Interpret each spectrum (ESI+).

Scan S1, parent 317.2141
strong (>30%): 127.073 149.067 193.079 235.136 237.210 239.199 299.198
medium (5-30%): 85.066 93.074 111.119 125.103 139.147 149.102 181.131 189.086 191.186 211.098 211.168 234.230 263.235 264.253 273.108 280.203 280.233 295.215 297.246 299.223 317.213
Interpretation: Ion formula probably C17H33O3S+. This scan alone may not settle the call. Much of the strong signal is not assigned to this ion. tR 5.2 min.

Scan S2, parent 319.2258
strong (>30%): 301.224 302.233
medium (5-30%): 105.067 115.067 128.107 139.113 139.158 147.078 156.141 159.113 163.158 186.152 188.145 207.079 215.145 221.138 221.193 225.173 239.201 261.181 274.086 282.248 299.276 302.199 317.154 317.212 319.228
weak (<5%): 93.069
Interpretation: Ion formula C18H32NaO3+; adduct and structure open. This ion alone may not settle the call. Much of the strong signal is not assigned to this ion. tR 5.2 min.

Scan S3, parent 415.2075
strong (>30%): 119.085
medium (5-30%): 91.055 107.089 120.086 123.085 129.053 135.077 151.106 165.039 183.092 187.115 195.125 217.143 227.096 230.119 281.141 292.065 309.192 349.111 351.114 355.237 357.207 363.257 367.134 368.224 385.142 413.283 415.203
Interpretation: Ion formula probably C24H31O6+. This scan alone may not settle the call. Much of the strong signal is not assigned to this ion. tR 5.3 min.

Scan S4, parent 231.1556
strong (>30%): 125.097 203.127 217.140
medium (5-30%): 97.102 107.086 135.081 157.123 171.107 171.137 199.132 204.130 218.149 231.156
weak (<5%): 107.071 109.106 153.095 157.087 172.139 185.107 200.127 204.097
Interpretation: No annotation. tR 5.3 min.

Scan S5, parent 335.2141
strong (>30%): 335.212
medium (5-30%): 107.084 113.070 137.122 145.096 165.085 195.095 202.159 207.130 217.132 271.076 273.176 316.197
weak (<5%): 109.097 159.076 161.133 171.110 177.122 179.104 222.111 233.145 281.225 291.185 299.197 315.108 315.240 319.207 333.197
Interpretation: Small ions: 161.133 C12H17+. tR 5.3 min.

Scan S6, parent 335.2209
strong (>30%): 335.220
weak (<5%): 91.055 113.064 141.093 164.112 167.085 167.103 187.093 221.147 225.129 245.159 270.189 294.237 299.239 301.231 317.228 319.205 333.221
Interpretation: Ion formula probably C20H31O4+. This scan alone may not settle the call. tR 5.3 min.

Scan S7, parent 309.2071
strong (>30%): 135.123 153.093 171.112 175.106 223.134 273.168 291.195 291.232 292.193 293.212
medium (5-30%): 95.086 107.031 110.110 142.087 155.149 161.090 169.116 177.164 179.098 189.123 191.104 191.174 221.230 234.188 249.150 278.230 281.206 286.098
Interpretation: Ion formula C18H29O4+; adduct and structure open. This scan alone may not settle the call. Much of the strong signal is not assigned to this ion. tR 5.4 min.

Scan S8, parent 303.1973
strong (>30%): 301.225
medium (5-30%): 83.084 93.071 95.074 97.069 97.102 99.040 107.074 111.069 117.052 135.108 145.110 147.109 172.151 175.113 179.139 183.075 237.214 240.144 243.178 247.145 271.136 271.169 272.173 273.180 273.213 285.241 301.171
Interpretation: Ion formula probably C19H27O3+. This scan alone may not settle the call. Much of the strong signal is not assigned to this ion. tR 5.4 min.

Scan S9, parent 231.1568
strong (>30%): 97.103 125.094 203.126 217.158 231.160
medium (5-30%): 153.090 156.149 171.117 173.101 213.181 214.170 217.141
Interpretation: Ion formula C12H23O4+; adduct and structure open. This scan alone may not settle the call. Much of the strong signal is not assigned to this ion. tR 5.4 min.

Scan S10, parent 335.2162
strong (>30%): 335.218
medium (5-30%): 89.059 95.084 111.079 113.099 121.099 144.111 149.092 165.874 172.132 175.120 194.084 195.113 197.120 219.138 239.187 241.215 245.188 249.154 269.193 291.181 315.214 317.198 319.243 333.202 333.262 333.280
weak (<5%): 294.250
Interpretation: Ion formula probably C18H32NaO4+. This scan alone may not settle the call. tR 5.4 min.

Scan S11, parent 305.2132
strong (>30%): 259.170 [C17H23O2+ (C2H6O lost)] 305.213 [C19H29O3+ (precursor)]
medium (5-30%): 97.105 260.177 273.175
weak (<5%): 95.086 99.045 101.066 111.118 [C8H15+] 137.098 143.079 165.132 173.094 175.140 177.171 180.104 181.127 183.103 210.185 227.189 231.173 232.185 241.163 245.166 248.132 261.181 287.191
Interpretation: Ion formula probably C19H29O3+. This scan alone may not settle the call. tR 5.5 min.

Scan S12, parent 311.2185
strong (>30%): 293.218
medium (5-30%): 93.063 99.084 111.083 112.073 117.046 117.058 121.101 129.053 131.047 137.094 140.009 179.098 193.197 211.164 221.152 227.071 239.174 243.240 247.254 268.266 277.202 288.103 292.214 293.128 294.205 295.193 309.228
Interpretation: Ion formula probably C18H31O4+. This scan alone may not settle the call. Much of the strong signal is not assigned to this ion. tR 5.5 min.

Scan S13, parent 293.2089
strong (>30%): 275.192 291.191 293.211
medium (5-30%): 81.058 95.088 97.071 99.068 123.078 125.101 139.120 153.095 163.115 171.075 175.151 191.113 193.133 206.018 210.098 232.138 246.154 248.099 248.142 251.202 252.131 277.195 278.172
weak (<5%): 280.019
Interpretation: Ion formula probably C18H29O3+. This scan alone may not settle the call. Much of the strong signal is not assigned to this ion. tR 5.5 min.

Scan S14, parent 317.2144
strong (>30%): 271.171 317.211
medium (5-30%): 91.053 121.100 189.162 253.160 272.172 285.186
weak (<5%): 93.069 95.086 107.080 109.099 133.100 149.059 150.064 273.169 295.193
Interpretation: Neutral losses: C2H6O to 271.171. Tentative formulas, best first: C17H33O3S+ (score 0.25, explains 54%). tR 5.5 min.

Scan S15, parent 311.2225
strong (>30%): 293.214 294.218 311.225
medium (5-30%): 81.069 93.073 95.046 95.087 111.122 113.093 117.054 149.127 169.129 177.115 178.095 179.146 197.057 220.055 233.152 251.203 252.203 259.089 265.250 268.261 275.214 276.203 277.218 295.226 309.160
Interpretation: Neutral losses: H2O to 293.214. Small ions: 117.054 C5H9O3+. tR 5.5 min.

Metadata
Source: Homo sapiens
MS platform: maXis
Preparation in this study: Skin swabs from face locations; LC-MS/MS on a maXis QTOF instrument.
Treatment: Colgate facial cleanser
Material: facial skin swab
Time: day 1, 8 hours after first use
Project: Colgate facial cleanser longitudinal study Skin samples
